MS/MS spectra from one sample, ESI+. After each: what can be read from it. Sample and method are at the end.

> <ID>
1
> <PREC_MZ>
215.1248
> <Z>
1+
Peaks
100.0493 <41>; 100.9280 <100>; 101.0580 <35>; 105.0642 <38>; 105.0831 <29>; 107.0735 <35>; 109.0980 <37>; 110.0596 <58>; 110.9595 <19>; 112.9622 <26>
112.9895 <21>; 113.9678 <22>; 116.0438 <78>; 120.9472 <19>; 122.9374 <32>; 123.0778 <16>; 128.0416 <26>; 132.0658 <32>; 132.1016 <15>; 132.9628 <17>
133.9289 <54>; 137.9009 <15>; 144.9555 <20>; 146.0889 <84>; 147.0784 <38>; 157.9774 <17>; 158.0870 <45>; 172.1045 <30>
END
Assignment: Formula: undetermined. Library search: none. Elutes at 294 s.

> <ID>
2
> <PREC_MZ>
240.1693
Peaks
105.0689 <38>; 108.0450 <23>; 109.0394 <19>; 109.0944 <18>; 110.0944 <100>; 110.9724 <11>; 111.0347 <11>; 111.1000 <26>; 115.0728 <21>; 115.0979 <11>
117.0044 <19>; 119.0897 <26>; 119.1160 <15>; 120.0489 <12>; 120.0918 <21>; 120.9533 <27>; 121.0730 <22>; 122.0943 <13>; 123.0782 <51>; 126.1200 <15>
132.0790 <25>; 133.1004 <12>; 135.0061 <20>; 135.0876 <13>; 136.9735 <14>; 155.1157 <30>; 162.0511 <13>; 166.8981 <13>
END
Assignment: Small ions: 109.0394 C5H5N2O+, 108.0450 C6H6NO+. Formula: undetermined. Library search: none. Elutes at 296 s.

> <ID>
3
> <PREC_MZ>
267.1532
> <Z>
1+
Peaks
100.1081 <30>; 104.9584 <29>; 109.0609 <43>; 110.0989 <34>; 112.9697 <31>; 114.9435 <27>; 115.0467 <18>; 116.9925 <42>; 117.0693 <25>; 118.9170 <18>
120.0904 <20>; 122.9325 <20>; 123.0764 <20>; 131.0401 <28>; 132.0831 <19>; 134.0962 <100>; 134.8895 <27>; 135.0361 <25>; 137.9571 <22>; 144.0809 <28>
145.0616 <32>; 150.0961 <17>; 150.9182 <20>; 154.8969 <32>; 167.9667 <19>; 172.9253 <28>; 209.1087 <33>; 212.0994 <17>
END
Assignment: Small ions: 134.0962 C9H12N+, 117.0693 C9H9+. Formula: undetermined. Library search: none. Elutes at 300 s.

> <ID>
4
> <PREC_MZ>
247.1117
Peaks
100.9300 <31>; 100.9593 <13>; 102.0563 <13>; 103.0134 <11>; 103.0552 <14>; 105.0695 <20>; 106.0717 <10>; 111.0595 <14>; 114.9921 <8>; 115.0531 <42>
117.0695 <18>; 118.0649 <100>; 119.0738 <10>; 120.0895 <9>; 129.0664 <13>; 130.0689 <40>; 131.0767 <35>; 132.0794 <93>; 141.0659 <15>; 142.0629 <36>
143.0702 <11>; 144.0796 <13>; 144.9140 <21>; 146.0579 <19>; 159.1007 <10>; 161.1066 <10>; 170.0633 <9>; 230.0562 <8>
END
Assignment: Small ions: 143.0702 C7H11O3+, 141.0659 C6H9N2O2+, 129.0664 C5H9N2O2+. Formula: undetermined. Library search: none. Elutes at 307 s.

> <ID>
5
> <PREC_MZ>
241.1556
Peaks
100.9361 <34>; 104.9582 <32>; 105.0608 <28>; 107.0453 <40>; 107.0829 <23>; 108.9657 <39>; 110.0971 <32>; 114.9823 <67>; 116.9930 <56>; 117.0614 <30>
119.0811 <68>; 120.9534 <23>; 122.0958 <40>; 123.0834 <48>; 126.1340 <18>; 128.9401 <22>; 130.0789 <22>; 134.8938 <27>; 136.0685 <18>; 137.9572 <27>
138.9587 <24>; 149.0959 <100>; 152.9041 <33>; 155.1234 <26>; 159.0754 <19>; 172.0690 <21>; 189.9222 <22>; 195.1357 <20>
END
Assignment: Best ion formula, uncertain: C12H21N2O3+. This scan alone may not settle the call. Much of the strong signal is not assigned to this ion. Elutes at 314 s.

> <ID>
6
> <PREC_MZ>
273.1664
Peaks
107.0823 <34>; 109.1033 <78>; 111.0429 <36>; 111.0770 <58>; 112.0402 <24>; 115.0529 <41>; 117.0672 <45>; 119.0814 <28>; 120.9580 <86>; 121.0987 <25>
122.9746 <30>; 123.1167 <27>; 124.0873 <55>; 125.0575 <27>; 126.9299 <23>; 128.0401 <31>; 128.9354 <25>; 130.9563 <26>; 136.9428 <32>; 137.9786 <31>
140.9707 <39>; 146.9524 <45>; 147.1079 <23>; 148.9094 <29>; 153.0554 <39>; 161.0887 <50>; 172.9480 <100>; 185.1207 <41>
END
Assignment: Small ions: 124.0873 C6H10N3+, 123.1167 C9H15+. Formula: undetermined. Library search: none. Elutes at 316 s.

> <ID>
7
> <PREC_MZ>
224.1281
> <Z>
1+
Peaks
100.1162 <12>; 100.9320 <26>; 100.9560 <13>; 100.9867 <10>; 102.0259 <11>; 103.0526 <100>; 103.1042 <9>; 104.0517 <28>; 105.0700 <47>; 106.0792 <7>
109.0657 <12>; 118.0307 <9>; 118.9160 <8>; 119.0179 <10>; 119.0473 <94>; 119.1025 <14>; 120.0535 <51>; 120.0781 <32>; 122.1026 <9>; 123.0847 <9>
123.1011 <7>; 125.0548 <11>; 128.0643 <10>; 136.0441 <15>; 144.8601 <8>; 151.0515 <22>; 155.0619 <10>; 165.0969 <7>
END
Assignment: Best ion formula, uncertain: C12H18NO3+. Much of the strong signal is not assigned to this ion. Elutes at 318 s.

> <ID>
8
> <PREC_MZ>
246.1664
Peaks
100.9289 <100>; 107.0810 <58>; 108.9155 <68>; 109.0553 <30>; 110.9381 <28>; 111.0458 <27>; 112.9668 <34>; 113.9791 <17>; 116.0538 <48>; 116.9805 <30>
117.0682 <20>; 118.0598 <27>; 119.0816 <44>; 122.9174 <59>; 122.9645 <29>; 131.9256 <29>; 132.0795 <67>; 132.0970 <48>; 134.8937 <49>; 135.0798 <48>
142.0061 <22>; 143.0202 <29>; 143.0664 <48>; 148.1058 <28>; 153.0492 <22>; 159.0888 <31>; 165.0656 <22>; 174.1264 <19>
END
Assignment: Formula: undetermined. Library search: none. Elutes at 323 s.

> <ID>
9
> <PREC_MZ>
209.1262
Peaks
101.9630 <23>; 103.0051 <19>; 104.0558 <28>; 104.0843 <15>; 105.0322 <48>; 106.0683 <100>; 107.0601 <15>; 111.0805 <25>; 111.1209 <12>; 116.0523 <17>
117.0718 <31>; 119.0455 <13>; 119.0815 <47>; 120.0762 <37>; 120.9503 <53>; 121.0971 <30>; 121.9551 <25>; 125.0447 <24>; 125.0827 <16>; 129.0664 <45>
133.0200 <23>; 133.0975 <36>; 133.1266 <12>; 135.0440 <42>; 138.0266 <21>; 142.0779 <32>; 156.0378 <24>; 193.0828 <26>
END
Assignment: Small ions: 133.0975 C5H13N2O2+, 129.0664 C5H9N2O2+, 121.0971 C4H13N2O2+, 119.0815 C4H11N2O2+, 111.0805 C7H11O+, 107.0601 C6H7N2+. Formula: undetermined. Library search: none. Elutes at 324 s.

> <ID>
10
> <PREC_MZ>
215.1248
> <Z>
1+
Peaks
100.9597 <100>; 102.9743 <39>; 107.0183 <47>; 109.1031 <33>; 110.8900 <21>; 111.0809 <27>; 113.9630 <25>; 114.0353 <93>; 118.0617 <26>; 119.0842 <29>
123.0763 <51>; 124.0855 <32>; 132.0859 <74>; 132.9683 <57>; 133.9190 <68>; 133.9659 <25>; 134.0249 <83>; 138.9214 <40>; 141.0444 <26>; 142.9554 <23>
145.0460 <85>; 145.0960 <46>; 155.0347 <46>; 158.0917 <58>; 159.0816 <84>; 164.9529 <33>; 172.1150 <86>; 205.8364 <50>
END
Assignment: Formula: undetermined. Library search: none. Elutes at 327 s.

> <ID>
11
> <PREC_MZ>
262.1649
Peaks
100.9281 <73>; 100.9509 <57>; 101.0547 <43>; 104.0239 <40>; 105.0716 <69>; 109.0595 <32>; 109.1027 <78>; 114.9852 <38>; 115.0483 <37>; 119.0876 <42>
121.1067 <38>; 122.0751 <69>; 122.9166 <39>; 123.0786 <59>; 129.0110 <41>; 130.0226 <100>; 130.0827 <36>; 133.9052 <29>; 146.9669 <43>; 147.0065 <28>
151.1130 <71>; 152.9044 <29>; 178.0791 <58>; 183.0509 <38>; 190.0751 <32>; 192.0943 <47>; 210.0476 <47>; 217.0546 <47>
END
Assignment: Best ion formula, uncertain: C12H24NO5+. This ion alone may not settle the call. Much of the strong signal is not assigned to this ion. Elutes at 328 s.

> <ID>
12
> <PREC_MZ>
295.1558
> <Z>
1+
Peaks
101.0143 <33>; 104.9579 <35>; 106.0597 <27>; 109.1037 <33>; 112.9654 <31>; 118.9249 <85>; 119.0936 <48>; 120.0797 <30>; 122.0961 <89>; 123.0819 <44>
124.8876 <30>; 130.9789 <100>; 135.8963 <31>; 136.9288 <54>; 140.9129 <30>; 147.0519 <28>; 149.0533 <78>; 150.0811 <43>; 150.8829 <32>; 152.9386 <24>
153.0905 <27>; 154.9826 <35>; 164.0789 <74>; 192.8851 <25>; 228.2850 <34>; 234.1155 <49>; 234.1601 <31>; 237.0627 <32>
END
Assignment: Small ions: 122.0961 C8H12N+. Formula: undetermined. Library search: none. Elutes at 336 s.

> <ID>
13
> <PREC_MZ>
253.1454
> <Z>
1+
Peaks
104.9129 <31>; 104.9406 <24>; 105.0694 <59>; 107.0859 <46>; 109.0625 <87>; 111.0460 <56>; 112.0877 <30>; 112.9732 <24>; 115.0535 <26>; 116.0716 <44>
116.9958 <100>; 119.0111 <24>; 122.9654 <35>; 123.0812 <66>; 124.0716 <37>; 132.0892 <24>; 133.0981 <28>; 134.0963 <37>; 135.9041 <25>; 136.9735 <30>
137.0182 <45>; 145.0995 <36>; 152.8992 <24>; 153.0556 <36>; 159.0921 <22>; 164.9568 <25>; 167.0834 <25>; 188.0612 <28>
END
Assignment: Small ions: 159.0921 C10H11N2+, 134.0963 C9H12N+, 107.0859 C8H11+, 105.0694 C8H9+. Often a marker: 159.0921 (tryptophan immonium); isomers are possible. Formula: undetermined. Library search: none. Elutes at 337 s.

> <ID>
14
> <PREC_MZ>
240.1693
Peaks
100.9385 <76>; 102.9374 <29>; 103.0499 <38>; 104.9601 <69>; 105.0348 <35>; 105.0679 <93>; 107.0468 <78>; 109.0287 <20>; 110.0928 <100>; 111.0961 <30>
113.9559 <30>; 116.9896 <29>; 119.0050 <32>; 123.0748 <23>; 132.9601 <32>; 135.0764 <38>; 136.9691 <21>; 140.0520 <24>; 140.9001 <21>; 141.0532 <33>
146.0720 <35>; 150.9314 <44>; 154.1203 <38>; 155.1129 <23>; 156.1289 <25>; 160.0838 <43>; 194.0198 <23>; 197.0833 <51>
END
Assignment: Small ions: 109.0287 C6H5O2+, 103.0499 C3H7N2O2+. Formula: undetermined. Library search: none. Elutes at 338 s.

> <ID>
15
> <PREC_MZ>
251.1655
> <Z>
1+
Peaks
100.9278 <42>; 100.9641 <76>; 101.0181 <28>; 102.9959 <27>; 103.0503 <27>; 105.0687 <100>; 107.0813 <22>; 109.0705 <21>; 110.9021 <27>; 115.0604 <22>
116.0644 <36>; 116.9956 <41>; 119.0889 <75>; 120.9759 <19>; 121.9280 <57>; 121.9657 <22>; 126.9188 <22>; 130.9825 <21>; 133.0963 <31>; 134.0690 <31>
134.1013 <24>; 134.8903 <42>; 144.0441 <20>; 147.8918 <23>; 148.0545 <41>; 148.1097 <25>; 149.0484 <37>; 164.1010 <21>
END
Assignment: Formula: undetermined. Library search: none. Elutes at 340 s.

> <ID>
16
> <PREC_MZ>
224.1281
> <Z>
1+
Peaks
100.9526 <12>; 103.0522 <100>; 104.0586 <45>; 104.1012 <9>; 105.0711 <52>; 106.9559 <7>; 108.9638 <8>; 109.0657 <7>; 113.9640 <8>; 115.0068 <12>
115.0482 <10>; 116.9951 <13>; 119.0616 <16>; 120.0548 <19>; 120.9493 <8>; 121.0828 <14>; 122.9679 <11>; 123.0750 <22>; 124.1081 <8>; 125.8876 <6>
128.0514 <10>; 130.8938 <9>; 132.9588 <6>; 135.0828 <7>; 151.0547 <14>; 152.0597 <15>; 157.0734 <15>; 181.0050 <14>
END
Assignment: Best ion formula, uncertain: C12H18NO3+. Much of the strong signal is not assigned to this ion. Elutes at 345 s.

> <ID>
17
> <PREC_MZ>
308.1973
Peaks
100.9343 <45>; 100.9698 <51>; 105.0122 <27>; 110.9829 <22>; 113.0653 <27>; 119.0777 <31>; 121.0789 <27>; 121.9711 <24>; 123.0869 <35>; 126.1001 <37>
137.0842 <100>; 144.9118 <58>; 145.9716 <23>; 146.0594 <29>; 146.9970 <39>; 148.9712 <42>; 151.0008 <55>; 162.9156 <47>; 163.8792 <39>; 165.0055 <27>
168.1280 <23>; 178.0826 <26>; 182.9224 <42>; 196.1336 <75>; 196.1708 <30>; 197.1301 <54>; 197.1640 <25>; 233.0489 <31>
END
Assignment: Best ion formula, uncertain: C16H26N3O3+. Much of the strong signal is not assigned to this ion. Elutes at 346 s.

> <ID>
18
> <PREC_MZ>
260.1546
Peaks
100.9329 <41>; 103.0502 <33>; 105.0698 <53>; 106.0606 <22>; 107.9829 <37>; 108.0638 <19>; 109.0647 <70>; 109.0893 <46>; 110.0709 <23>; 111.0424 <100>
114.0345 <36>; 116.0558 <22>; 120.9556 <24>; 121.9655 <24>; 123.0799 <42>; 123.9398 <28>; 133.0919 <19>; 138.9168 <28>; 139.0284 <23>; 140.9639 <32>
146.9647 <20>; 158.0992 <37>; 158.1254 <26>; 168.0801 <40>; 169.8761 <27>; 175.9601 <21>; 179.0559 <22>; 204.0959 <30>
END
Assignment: Formula: undetermined. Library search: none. Elutes at 348 s.

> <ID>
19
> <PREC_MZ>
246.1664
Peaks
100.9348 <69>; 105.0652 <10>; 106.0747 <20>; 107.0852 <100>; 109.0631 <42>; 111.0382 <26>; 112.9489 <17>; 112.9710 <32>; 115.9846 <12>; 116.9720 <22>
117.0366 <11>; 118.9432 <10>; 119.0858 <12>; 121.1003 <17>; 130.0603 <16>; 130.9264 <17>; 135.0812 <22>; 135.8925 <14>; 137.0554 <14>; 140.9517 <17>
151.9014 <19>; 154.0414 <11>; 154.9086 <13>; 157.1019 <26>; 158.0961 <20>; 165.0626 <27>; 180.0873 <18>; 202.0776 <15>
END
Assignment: Formula: undetermined. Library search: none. Elutes at 351 s.

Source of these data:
Instrument: 6530 QTOF/MS
Run type: blank
Project: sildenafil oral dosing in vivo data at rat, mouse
